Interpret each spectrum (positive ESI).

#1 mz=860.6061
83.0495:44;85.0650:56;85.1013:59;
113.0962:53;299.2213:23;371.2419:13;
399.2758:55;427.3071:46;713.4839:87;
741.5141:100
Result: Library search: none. No formula scored well. By mass alone: 85.1013 C6H13+. Retention time: 6.8 min.

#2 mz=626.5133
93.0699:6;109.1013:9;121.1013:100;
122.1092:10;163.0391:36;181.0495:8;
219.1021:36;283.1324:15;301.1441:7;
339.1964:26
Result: Best ion formula, uncertain: C40H68NO4+. (p = 0.69). Retention time: 6.8 min.
Assigned peaks: 339.1964 C22H27O3+; 301.1441 C18H21O4+; 283.1324 C18H19O3+; 219.1021 C13H15O3+; 181.0495 C9H9O4+; 163.0391 C9H7O3+; 121.1013 C9H13+; 109.1013 C8H13+; 93.0699 C7H9+

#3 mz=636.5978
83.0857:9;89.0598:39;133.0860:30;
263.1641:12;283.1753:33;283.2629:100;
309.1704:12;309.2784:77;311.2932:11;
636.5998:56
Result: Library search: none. No formula scored well. By mass alone: 89.0598 C4H9O2+, 83.0857 C6H11+. Retention time: 6.9 min.

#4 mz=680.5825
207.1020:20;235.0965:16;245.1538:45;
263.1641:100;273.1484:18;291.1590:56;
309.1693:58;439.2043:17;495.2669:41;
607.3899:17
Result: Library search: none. Tentative formulas, best first: C41H78NO6+, score 0.35. Retention time: 7.0 min.

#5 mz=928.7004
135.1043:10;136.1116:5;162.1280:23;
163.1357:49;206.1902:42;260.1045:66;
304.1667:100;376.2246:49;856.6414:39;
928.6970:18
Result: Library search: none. No formula scored well. By mass alone: 162.1280 C11H16N+, 136.1116 C9H14N+. Retention time: 7.0 min.

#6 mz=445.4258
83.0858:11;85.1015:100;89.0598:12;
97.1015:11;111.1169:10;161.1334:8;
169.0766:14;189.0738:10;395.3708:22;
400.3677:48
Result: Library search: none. Tentative formulas, best first: C28H53N4+, score 0.48. Neutral losses: C2H7N to 400.3677. By mass alone: 161.1334 C12H17+, 111.1169 C8H15+, 97.1015 C7H13+, 89.0598 C4H9O2+, 85.1015 C6H13+, 83.0858 C6H11+. Retention time: 7.0 min.

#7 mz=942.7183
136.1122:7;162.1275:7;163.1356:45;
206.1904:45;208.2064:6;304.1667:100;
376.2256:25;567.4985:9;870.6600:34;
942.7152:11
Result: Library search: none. No formula scored well. By mass alone: 162.1275 C11H16N+, 136.1122 C9H14N+. Retention time: 7.2 min.

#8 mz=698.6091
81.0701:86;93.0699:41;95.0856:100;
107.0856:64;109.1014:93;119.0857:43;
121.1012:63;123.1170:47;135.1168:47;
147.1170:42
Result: C45H80NO4+; most likely C45H76O4 as [M+NH4]+. No structure assigned. (p = 0.88). Retention time: 7.4 min.
Assigned peaks: 147.1170 C11H15+; 135.1168 C10H15+; 123.1170 C9H15+; 121.1012 C9H13+; 119.0857 C9H11+; 109.1014 C8H13+; 107.0856 C8H11+; 95.0856 C7H11+; 93.0699 C7H9+; 81.0701 C6H9+

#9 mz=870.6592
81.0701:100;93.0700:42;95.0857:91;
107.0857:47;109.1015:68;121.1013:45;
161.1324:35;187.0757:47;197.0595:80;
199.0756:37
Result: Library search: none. No formula scored well. By mass alone: 161.1324 C12H17+, 121.1013 C9H13+, 109.1015 C8H13+, 107.0857 C8H11+, 95.0857 C7H11+, 93.0700 C7H9+, 81.0701 C6H9+. Retention time: 7.6 min.

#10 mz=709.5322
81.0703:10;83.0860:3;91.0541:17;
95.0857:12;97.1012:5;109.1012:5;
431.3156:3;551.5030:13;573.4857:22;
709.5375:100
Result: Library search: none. No formula scored well. By mass alone: 109.1012 C8H13+, 97.1012 C7H13+, 95.0857 C7H11+, 91.0541 C7H7+, 83.0860 C6H11+, 81.0703 C6H9+. Retention time: 7.6 min.

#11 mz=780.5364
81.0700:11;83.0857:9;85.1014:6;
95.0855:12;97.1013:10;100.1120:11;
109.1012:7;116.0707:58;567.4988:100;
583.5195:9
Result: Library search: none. No formula scored well. By mass alone: 116.0707 C5H10NO2+, 109.1012 C8H13+, 100.1120 C6H14N+, 97.1013 C7H13+, 95.0855 C7H11+, 85.1014 C6H13+, 83.0857 C6H11+, 81.0700 C6H9+. Retention time: 7.7 min.

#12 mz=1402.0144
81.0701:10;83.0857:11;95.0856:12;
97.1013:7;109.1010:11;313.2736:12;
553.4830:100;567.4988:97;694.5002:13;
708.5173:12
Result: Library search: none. No formula scored well. By mass alone: 109.1010 C8H13+, 97.1013 C7H13+, 95.0856 C7H11+, 83.0857 C6H11+, 81.0701 C6H9+. Retention time: 7.7 min.

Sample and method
Organism: Amycolatopsis
Acquired on: Q-Exactive
Preparation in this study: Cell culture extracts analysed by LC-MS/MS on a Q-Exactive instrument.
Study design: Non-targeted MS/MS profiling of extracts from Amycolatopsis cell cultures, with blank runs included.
Method: Q-Exactive LC-MS/MS
Material: cell culture extract
Study: Amycolatopsis Extracts
